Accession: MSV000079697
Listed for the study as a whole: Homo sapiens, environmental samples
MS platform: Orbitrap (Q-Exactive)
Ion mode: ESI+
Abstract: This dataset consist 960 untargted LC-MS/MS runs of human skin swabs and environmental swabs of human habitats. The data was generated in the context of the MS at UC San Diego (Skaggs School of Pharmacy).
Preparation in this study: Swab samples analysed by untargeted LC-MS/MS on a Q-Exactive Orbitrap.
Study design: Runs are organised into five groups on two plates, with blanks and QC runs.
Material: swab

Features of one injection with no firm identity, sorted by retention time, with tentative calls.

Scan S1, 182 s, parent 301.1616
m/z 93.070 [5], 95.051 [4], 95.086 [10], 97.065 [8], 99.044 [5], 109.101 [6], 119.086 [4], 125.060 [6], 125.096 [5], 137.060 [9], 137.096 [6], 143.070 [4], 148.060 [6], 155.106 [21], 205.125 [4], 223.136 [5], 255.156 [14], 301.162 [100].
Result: Precursor loses CH2O2 to 255.156. Fragments with one fitting formula: 137.096 C9H13O+, 119.086 C9H11+, 109.101 C8H13+, 99.044 C5H7O2+, 97.065 C6H9O+, 95.086 C7H11+, 93.070 C7H9+.

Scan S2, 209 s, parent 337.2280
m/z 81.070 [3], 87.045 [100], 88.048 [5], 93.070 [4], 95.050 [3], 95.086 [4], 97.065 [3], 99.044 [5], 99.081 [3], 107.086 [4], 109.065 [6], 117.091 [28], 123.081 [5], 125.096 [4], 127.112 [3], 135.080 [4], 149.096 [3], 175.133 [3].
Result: Fragments with one fitting formula: 117.091 C6H13O2+, 109.065 C7H9O+, 99.044 C5H7O2+, 87.045 C4H7O2+.

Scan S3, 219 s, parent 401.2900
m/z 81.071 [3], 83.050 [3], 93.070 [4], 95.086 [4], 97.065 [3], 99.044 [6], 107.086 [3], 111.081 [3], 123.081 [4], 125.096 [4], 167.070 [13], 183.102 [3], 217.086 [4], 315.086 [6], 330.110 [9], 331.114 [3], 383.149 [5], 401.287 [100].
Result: Fragments with one fitting formula: 111.081 C7H11O+, 107.086 C8H11+, 99.044 C5H7O2+, 97.065 C6H9O+, 95.086 C7H11+, 93.070 C7H9+, 83.050 C5H7O+, 81.071 C6H9+.

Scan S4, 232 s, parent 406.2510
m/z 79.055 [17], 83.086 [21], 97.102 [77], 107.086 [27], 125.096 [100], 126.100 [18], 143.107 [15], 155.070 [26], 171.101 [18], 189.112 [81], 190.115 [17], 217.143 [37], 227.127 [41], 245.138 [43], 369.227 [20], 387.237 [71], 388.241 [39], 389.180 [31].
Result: Tentative composition C20H37O8+.

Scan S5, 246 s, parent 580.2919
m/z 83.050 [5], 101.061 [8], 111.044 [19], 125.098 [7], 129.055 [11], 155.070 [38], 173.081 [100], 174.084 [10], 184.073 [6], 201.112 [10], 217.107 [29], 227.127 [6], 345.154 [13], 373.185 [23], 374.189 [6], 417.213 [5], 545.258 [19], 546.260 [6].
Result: Fragments with one fitting formula: 129.055 C6H9O3+, 111.044 C6H7O2+.

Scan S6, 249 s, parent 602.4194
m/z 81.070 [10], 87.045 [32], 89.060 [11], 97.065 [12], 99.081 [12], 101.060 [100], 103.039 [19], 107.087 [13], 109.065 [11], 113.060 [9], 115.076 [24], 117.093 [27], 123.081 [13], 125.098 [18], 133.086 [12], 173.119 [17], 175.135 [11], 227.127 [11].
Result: Fragments with one fitting formula: 133.086 C6H13O3+, 115.076 C6H11O2+, 113.060 C6H9O2+, 109.065 C7H9O+, 103.039 C4H7O3+, 101.060 C5H9O2+, 99.081 C6H11O+, 97.065 C6H9O+, 89.060 C4H9O2+, 81.070 C6H9+.

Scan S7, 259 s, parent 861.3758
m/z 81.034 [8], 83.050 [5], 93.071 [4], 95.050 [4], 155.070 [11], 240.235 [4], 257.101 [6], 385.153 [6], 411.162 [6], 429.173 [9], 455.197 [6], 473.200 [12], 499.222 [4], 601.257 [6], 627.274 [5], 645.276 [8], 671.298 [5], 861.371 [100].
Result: Fragments with one fitting formula: 81.034 C5H5O+.

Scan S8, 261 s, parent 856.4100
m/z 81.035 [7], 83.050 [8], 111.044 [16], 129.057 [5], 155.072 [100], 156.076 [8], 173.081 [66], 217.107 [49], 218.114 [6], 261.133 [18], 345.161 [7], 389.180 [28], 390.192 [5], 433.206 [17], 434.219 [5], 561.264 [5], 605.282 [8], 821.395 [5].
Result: Fragments with one fitting formula: 111.044 C6H7O2+, 83.050 C5H7O+.

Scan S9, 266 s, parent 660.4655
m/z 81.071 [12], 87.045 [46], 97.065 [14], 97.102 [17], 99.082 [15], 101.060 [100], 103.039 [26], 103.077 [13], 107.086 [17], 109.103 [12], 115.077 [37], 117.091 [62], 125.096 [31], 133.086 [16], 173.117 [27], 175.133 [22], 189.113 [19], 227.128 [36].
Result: Fragments with one fitting formula: 173.117 C9H17O3+, 133.086 C6H13O3+, 117.091 C6H13O2+, 107.086 C8H11+, 103.039 C4H7O3+, 101.060 C5H9O2+, 97.102 C7H13+, 97.065 C6H9O+, 87.045 C4H7O2+, 81.071 C6H9+. Possible markers: 133.086 (polyethylene glycol unit). Formula candidates: C35H66NO10+ 0.18.

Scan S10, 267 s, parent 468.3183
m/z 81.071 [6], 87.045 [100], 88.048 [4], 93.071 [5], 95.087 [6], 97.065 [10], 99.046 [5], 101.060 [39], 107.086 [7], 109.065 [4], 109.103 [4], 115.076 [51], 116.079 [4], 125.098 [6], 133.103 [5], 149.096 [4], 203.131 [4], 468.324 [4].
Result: Fragments with one fitting formula: 115.076 C6H11O2+, 107.086 C8H11+, 101.060 C5H9O2+, 97.065 C6H9O+, 87.045 C4H7O2+, 81.071 C6H9+.

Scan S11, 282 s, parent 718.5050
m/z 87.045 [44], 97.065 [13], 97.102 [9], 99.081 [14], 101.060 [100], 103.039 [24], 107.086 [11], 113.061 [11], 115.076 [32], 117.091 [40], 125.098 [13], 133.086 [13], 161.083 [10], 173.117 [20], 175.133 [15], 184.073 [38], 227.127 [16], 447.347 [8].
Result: Fragments with one fitting formula: 173.117 C9H17O3+, 133.086 C6H13O3+, 117.091 C6H13O2+, 115.076 C6H11O2+, 107.086 C8H11+, 103.039 C4H7O3+, 101.060 C5H9O2+, 99.081 C6H11O+, 97.102 C7H13+, 97.065 C6H9O+, 87.045 C4H7O2+. Formula candidates: C45H68NO6+ 0.22.

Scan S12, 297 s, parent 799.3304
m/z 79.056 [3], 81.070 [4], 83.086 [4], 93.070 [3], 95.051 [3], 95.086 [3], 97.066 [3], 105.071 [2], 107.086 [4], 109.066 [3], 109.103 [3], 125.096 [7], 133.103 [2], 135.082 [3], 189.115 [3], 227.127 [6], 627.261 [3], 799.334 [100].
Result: Fragments with one fitting formula: 107.086 C8H11+, 95.086 C7H11+, 93.070 C7H9+, 83.086 C6H11+, 81.070 C6H9+.

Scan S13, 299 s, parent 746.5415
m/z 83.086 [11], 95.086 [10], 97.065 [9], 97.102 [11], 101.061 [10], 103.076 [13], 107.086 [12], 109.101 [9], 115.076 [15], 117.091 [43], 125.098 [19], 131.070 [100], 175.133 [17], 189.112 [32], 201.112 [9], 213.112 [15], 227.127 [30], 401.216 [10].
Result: Formula candidates: C40H76NO11+ 0.60. Assuming C40H76NO11+: main product ions: 401.216 C20H33O8+, 227.127 C12H19O4+, 213.112 C11H17O4+, 201.112 C10H17O4+, 189.112 C9H17O4+, 175.133 C9H19O3+, 131.070 C6H11O3+, 117.091 C6H13O2+, 115.076 C6H11O2+, 109.101 C8H13+, 107.086 C8H11+, 103.076 C5H11O2+, 97.102 C7H13+, 97.065 C6H9O+, 95.086 C7H11+, 83.086 C6H11+.

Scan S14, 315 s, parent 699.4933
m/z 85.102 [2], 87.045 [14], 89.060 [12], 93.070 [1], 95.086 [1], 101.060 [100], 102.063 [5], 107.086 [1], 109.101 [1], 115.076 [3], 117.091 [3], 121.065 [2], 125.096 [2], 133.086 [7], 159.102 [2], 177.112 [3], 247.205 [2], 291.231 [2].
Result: Fragments with one fitting formula: 133.086 C6H13O3+, 101.060 C5H9O2+, 89.060 C4H9O2+, 87.045 C4H7O2+. Formula candidates: C41H67N2O7+ 0.27; C39H72O8P+ 0.21.

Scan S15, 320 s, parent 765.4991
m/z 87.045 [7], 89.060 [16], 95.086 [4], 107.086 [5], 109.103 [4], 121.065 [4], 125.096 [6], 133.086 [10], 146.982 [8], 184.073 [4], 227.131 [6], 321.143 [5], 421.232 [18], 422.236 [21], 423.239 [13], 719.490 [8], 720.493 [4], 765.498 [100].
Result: Fragments with one fitting formula: 133.086 C6H13O3+, 121.065 C8H9O+, 107.086 C8H11+, 95.086 C7H11+, 89.060 C4H9O2+, 87.045 C4H7O2+. Possible markers: 133.086 (polyethylene glycol unit), 89.060 (polyethylene glycol unit).

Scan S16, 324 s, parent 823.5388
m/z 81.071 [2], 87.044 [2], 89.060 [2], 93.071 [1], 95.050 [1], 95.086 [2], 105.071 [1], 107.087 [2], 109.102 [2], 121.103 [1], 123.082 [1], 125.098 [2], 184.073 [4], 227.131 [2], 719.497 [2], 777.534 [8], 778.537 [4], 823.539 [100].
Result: Precursor loses CH2O2 to 777.534. Fragments with one fitting formula: 109.102 C8H13+, 95.086 C7H11+, 95.050 C6H7O+, 89.060 C4H9O2+, 87.044 C4H7O2+, 81.071 C6H9+. Possible markers: 89.060 (polyethylene glycol unit).

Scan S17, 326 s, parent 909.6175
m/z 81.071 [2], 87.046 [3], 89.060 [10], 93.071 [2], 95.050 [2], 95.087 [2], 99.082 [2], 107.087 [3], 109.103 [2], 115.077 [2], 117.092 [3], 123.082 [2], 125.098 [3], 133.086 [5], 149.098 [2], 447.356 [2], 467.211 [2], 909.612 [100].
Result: Fragments with one fitting formula: 133.086 C6H13O3+, 117.092 C6H13O2+, 89.060 C4H9O2+. Possible markers: 133.086 (polyethylene glycol unit), 89.060 (polyethylene glycol unit).
